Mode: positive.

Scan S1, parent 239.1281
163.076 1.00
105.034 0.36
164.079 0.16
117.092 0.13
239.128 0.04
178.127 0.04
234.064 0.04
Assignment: C13H19O4+; most likely C13H18O4 as [M+H]+. No structure assigned. A better scan would help confirm this. Confidence 0.86. Elutes at 4.6 min.
Assigned peaks: 105.034: C7H5O+ loss of C6H14O3; 117.092: C6H13O2+ loss of C7H6O2; 163.076: C10H11O2+ loss of C3H8O2; 239.128: C13H19O4+ precursor
Candidates for C13H18O4 [M+H]+, with the chance of each: 1-(2-hydroxypropoxy)propan-2-yl benzoate, CC(O)COCC(C)OC(=O)c1ccccc1, p=0.31; 1-(1-hydroxypropan-2-yloxy)propan-2-yl benzoate, CC(CO)OCC(C)OC(=O)c1ccccc1, p=0.07; something else, p=0.62

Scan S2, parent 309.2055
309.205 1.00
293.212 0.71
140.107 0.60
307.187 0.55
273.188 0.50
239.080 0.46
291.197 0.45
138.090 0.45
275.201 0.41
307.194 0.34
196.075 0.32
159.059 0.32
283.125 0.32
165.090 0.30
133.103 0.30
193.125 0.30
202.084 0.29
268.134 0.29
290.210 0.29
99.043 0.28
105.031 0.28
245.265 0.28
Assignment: Ion formula probably C18H29O4+. A better scan would help confirm this. Much of the strong signal is not assigned to this ion. Elutes at 4.7 min.

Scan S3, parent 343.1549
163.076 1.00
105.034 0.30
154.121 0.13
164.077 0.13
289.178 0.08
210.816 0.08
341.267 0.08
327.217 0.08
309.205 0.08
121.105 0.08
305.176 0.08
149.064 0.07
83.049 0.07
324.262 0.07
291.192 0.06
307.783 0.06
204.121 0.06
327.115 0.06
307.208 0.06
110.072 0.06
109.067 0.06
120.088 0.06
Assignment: [M+H]+ of C20H22O5; probably Di(propylene glycol) dibenzoate, CC(COCC(C)OC(=O)c1ccccc1)OC(=O)c1ccccc1 or a near isomer. Confidence 0.74. Elutes at 4.4 min.
Assigned peaks: 83.049: C5H7O+; 105.034: C7H5O+; 163.076: C10H11O2+ loss of C10H12O3
Candidates for C20H22O5 [M+H]+, with the chance of each: Di(propylene glycol) dibenzoate, CC(COCC(C)OC(=O)c1ccccc1)OC(=O)c1ccccc1, p=0.43; 2-(2-benzoyloxypropoxy)propyl benzoate, CC(COC(=O)c1ccccc1)OCC(C)OC(=O)c1ccccc1, p=0.06; 3-(3-benzoyloxypropoxy)propyl benzoate, O=C(OCCCOCCCOC(=O)c1ccccc1)c1ccccc1, p=0.05; something else, p=0.46

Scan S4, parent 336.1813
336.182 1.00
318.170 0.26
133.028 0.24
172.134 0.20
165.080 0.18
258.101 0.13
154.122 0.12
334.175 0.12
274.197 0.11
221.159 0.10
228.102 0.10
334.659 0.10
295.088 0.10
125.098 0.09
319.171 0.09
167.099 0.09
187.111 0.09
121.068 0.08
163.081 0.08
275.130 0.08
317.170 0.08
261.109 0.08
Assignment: Ion formula probably C18H26NO5+. Elutes at 4.3 min.

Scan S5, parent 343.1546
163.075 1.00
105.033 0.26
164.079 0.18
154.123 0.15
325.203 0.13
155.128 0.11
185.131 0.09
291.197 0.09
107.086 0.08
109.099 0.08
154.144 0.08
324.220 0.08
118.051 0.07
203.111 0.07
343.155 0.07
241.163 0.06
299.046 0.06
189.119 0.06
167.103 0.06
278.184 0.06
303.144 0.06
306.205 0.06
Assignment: [M+H]+ of C20H22O5; probably Di(propylene glycol) dibenzoate, CC(COCC(C)OC(=O)c1ccccc1)OC(=O)c1ccccc1 or a near isomer. Confidence 0.74. Elutes at 4.3 min.
Assigned peaks: 105.033: C7H5O+; 107.086: C8H11+; 163.075: C10H11O2+ loss of C10H12O3; 185.131: C14H17+ loss of C6H6O5; 343.155: C20H23O5+ precursor
Candidates for C20H22O5 [M+H]+, with the chance of each: Di(propylene glycol) dibenzoate, CC(COCC(C)OC(=O)c1ccccc1)OC(=O)c1ccccc1, p=0.43; 2-(2-benzoyloxypropoxy)propyl benzoate, CC(COC(=O)c1ccccc1)OCC(C)OC(=O)c1ccccc1, p=0.06; something else, p=0.51

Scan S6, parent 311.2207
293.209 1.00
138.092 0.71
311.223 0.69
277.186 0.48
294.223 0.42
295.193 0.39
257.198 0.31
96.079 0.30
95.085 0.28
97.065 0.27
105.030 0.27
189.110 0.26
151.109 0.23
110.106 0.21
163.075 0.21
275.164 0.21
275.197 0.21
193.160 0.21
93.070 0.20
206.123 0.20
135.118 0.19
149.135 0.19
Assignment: The ion is C18H31O4+. A better scan would help confirm this. Much of the strong signal is not assigned to this ion. Elutes at 4.6 min.

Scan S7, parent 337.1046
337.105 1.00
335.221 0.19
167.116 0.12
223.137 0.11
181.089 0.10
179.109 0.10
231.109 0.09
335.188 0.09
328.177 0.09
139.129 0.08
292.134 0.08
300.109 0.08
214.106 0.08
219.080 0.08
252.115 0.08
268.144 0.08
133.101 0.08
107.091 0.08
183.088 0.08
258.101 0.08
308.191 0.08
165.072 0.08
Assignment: Ion formula probably C18H18NaO5+. Another ion of the same compound would help confirm this. Elutes at 4.4 min.

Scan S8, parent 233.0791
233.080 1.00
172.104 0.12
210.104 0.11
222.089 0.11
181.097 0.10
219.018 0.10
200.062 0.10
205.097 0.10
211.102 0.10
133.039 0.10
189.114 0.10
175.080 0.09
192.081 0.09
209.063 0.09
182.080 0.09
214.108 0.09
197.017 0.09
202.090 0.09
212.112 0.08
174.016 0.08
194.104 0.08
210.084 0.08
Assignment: The ion is C11H14NaO4+. Another ion of the same compound would help confirm this. Elutes at 4.6 min.

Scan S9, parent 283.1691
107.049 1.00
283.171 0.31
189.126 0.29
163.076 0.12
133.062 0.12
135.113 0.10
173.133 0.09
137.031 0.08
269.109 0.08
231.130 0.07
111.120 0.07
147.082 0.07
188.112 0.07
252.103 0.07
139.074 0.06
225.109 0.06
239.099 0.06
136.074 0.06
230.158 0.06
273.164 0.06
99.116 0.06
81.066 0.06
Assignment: Ion formula probably C19H23O2+. Confidence 0.81. Elutes at 4.5 min.
Assigned peaks: 99.116: C7H15+ loss of C12H8O2; 107.049: C7H7O+ loss of C12H16O; 147.082: C10H11O+ loss of C9H12O; 163.076: C10H11O2+ loss of C9H12; 173.133: C13H17+ loss of C6H6O2; 189.126: C13H17O+ loss of C6H6O; 283.171: C19H23O2+ precursor

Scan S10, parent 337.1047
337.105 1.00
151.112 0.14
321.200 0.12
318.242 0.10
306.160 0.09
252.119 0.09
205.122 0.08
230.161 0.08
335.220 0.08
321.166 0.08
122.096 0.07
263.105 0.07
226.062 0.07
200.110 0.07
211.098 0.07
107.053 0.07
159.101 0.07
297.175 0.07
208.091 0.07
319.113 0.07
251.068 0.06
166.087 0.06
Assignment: Ion formula probably C18H18NaO5+. Another ion of the same compound would help confirm this. Elutes at 4.5 min.

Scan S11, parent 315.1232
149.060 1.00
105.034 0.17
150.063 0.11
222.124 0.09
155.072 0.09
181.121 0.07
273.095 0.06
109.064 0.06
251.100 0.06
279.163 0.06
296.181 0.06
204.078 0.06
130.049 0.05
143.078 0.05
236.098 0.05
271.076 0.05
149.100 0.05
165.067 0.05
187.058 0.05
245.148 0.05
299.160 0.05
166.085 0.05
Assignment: C18H19O5+; most likely C18H18O5 as [M+H]+. No structure assigned. Confidence 0.80. Elutes at 4.1 min.
Assigned peaks: 105.034: C7H5O+; 109.064: C7H9O+; 149.060: C9H9O2+ loss of C9H10O3; 155.072: C8H11O3+ loss of C10H8O2
Candidates for C18H18O5 [M+H]+, with the chance of each: Diethylene glycol dibenzoate, O=C(OCCOCCOC(=O)c1ccccc1)c1ccccc1, p=0.31; something else, p=0.69

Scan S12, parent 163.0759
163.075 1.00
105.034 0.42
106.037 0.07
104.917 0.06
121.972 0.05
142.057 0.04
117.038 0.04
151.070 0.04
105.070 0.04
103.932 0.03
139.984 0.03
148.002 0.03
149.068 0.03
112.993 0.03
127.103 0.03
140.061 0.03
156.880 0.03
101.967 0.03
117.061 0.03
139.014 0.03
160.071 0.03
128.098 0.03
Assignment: C10H11O2+; most likely C10H10O2 as [M+H]+. No structure assigned. Confidence 0.85. Elutes at 4.1 min.
Assigned peaks: 105.034: C7H5O+ loss of C3H6O; 105.070: C8H9+ loss of C2H2O2; 163.075: C10H11O2+ precursor
Candidates for C10H10O2 [M+H]+, with the chance of each: Benzoylacetone, CC(=O)CC(=O)c1ccccc1, p=0.31; Allyl benzoate, C=CCOC(=O)c1ccccc1, p=0.15; 1-(7-methoxycyclohepta-1,3,4,6-tetraen-1-yl)ethanone, COC1=CC=C=CC=C1C(C)=O, p=0.12; something else, p=0.42

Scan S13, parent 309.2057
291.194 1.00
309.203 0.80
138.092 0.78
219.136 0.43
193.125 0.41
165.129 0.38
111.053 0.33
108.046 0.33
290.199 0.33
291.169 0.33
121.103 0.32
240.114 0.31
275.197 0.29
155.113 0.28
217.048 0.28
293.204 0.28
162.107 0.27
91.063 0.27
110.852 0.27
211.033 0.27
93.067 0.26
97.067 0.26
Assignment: Ion formula probably C18H29O4+. A better scan would help confirm this. Much of the strong signal is not assigned to this ion. Elutes at 4.7 min.

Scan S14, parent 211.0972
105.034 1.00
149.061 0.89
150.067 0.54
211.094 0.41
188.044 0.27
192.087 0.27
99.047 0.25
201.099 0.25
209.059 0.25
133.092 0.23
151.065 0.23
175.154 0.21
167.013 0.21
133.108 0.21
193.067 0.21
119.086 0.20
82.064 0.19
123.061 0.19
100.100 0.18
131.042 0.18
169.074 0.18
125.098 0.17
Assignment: C11H15O4+; most likely C11H14O4 as [M+H]+. No structure assigned. Much of the strong signal is not assigned to this ion. Elutes at 4.8 min.

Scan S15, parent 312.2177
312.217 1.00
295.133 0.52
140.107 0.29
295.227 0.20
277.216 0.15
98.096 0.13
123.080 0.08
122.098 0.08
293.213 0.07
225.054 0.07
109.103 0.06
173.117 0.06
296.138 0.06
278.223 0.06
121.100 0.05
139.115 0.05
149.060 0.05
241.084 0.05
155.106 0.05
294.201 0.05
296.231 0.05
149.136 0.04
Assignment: Ion formula probably C17H30NO4+. A better scan would help confirm this. Elutes at 4.3 min.

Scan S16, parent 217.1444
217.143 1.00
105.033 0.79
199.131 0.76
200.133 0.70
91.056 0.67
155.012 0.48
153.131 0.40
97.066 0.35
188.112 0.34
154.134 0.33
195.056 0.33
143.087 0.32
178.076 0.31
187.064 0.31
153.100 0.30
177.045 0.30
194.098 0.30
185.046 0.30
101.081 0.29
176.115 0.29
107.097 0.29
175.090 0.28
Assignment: The ion is C11H21O4+. A better scan would help confirm this. Much of the strong signal is not assigned to this ion. Elutes at 4.0 min.

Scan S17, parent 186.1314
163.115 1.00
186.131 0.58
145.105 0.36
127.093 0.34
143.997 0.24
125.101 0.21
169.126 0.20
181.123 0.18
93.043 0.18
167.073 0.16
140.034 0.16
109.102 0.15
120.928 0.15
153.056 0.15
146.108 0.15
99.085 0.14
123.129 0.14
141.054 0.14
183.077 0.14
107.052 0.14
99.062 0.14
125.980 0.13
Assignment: Low-mass fragments fit 109.102 C8H13+. Elutes at 4.0 min.

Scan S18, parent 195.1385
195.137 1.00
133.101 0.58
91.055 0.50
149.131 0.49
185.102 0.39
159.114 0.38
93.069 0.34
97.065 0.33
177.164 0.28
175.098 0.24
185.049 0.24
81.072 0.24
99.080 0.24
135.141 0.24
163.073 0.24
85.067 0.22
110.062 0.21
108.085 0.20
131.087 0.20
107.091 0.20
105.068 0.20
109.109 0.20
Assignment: The ion is C12H19O2+. Elutes at 4.3 min.

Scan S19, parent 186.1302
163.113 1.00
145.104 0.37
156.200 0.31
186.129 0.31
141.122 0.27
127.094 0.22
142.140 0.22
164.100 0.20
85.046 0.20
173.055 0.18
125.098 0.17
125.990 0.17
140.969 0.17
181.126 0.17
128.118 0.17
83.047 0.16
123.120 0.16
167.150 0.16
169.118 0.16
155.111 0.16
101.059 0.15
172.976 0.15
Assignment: Losses from the precursor: CO2 to 142.140. Elutes at 4.1 min.

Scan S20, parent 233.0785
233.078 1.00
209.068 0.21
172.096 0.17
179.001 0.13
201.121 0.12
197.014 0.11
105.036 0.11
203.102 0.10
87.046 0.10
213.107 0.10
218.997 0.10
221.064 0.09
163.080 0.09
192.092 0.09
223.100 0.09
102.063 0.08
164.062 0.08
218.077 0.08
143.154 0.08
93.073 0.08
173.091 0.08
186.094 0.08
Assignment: Ion formula probably C11H14NaO4+. Another ion of the same compound would help confirm this. Elutes at 4.5 min.

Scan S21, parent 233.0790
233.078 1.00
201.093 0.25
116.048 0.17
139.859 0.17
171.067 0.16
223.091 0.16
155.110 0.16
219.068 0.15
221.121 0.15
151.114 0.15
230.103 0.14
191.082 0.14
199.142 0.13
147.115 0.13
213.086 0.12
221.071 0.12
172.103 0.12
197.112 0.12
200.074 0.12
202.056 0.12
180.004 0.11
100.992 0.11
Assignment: Ion formula probably C11H14NaO4+. Another ion of the same compound would help confirm this. Much of the strong signal is not assigned to this ion. Elutes at 3.9 min.

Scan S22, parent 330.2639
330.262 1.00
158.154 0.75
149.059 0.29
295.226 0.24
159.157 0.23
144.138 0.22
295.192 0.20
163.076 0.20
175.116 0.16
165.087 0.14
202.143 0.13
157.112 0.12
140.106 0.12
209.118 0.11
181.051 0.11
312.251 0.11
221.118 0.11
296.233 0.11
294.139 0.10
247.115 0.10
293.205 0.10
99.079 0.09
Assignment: Ion formula probably C18H36NO4+. Elutes at 4.0 min.

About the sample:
Organism or sample type: Homo sapiens
MS platform: maXis (Bruker Daltonics maXis series)
Preparation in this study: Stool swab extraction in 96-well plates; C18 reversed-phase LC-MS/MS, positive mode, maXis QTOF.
Run details: material: human stool
Project: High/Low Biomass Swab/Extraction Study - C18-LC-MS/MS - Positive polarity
Keywords: HighBiomass, LowBiomass
